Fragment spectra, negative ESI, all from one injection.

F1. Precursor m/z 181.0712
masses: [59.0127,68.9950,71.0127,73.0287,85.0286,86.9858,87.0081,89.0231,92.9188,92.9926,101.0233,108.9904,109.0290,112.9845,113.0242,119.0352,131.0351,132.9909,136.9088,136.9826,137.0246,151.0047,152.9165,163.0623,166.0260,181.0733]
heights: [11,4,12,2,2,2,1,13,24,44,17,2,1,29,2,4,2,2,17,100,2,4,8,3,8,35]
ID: Composition C6H13O6-; not identified further. This scan alone may not settle the call. Some main peaks are unassigned, so the spectrum may be mixed. The spectrum may be mixed. RT = 3.7 min CE 40.

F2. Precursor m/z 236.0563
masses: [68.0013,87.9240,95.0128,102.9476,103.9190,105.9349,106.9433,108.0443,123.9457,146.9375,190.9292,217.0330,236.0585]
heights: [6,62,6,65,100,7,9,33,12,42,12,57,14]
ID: Reads as inorganic or metal-containing ion. Confidence 0.80. The spectrum may be mixed. RT = 3.7 min CE 40.

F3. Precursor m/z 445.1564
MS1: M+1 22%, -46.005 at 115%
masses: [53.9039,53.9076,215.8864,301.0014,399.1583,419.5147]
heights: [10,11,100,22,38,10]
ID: Composition C16H29O14-; not identified further. This ion alone may not settle the call. Some main peaks are unassigned, so the spectrum may be mixed. RT = 3.7 min CE 40.

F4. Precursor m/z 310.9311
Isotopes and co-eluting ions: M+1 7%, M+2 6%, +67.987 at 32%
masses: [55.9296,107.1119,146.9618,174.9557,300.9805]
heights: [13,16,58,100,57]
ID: Reads as inorganic or metal-containing ion. Confidence 0.65. RT = 3.7 min CE 40.

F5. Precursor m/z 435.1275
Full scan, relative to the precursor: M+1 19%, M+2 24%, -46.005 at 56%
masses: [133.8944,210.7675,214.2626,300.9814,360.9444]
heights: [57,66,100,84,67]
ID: Composition C15H28ClO12-; not identified further. This ion alone may not settle the call. Some main peaks are unassigned, so the spectrum may be mixed. RT = 3.7 min CE 40.

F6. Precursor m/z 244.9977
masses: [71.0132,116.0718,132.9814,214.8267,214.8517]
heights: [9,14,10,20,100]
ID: Reads as inorganic or metal-containing ion. Confidence 0.65. The spectrum may be mixed. RT = 3.7 min CE 40.

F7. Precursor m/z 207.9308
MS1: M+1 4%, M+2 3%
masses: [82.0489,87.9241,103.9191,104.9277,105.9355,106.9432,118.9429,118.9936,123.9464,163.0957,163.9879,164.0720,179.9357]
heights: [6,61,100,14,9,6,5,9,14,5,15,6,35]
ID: Reads as inorganic or metal-containing ion. Confidence 0.80. RT = 3.7 min CE 40.

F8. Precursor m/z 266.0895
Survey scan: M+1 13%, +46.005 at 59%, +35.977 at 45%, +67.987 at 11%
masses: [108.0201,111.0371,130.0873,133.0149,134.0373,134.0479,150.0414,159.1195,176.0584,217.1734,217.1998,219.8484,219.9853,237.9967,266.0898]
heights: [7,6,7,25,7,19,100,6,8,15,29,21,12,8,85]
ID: No formula scored well. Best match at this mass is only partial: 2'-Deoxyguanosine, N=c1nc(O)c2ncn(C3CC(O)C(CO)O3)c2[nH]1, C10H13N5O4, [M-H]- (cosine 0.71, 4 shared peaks). RT = 3.7 min CE 40.

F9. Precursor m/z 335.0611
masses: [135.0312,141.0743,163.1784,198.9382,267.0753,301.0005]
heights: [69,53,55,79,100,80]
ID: Composition C11H12N4NaO7-; not identified further. This ion alone may not settle the call. The spectrum may be mixed. RT = 3.7 min CE 40.

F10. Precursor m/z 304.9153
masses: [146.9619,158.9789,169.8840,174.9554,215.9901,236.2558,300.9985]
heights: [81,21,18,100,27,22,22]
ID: Reads as inorganic or metal-containing ion. This scan alone may not settle the call. Confidence 0.77. RT = 3.7 min CE 40.

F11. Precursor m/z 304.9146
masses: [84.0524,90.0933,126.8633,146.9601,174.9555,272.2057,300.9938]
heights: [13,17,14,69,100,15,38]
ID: Reads as inorganic or metal-containing ion. This scan alone may not settle the call. Confidence 0.78. RT = 3.7 min CE 40.

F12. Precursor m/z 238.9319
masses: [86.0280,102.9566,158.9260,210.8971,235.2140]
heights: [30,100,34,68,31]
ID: Reads as inorganic or metal-containing ion. Confidence 0.65. The spectrum may be mixed. RT = 3.7 min CE 40.

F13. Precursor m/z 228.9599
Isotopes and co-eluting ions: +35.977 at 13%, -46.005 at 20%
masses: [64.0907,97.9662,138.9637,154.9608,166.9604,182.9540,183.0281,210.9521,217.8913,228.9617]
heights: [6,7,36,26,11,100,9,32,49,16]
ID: Reads as inorganic or metal-containing ion. Confidence 0.80. RT = 3.7 min CE 40.

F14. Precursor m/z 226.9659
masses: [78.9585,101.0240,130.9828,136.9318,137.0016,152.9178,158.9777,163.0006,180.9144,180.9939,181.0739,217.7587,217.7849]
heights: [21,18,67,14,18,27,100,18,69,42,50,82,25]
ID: Reads as inorganic or metal-containing ion. This scan alone may not settle the call. Confidence 0.78. The spectrum may be mixed. RT = 3.7 min CE 40.

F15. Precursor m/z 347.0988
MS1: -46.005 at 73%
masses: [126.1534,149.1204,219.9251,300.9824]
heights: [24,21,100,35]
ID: Tentative composition C14H19O10-. This ion alone may not settle the call. Some main peaks are unassigned, so the spectrum may be mixed. RT = 3.7 min CE 40.

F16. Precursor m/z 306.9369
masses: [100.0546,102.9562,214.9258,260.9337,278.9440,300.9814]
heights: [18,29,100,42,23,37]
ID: Reads as inorganic or metal-containing ion. Confidence 0.80. The spectrum may be mixed. RT = 3.7 min CE 40.

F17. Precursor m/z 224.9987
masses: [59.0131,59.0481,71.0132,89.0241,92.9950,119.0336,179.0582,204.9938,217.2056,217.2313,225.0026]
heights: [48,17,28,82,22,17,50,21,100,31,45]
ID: No formula scored well. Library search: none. The spectrum may be mixed. RT = 3.8 min CE 40.

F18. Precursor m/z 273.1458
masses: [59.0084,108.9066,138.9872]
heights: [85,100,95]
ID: Tentative composition C12H21N2O5-. Some main peaks are unassigned, so the spectrum may be mixed. The spectrum may be mixed. RT = 3.8 min CE 40.

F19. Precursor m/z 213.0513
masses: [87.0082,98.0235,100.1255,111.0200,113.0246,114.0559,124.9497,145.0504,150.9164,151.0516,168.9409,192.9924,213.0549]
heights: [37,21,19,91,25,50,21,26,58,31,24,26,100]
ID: No formula scored well. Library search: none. The spectrum may be mixed. RT = 3.8 min CE 40.

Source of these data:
Species: Triticum aestivum
MS platform: Thermo Q Exactive HF-X Orbitrap
Method: negative polarity, C18
Material: grain
Strain: Zhoumai 22
Extract: 80% methanol
Sample: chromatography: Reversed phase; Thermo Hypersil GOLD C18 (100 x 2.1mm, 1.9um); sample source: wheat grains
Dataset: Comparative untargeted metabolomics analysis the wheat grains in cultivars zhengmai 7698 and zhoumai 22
